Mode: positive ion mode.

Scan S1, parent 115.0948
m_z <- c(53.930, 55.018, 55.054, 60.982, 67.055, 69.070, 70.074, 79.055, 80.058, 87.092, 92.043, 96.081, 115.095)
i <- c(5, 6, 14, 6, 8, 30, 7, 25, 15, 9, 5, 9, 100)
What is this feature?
Tentatively Caprolactam, OC1=NCCCCC1 (C6H11NO, [M+H]+). What was isolated is the M+1 isotope of that ion. The spectrum may be mixed. Observed at 839 s. CE 35.

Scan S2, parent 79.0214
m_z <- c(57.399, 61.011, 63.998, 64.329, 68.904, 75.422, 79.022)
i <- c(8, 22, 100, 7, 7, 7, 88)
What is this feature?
Tentative composition C2H7OS+. Observed at 840 s. CE 35.
Structure candidates for C2H6OS [M+H]+, most likely first: Dimethyl sulfoxide, C[S+](C)[O-] (0.07); 2-Mercaptoethanol, OCCS (0.07); not listed (0.86)
Annotated peaks: 79.022 C2H7OS+ precursor; 61.011 C2H5S+ (loss of H2O)

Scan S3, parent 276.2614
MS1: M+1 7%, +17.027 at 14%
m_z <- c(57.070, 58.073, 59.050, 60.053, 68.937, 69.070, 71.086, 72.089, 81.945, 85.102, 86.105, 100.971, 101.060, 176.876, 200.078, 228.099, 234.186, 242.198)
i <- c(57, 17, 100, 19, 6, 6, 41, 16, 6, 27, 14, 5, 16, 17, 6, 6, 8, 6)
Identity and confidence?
C16H35O3+; most likely C16H34O3 as [M+H]+. No structure assigned. What was isolated is the M+1 isotope of that ion. Observed at 841 s. CE 35.

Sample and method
Organism: Vibrio cholerae
Acquired on: Thermo Fusion Orbitrap
Sample: material: bacterial cells; strain: N16961 background; genotype: wild type; method: hilic pos; sample source: Bacterial origin
Title: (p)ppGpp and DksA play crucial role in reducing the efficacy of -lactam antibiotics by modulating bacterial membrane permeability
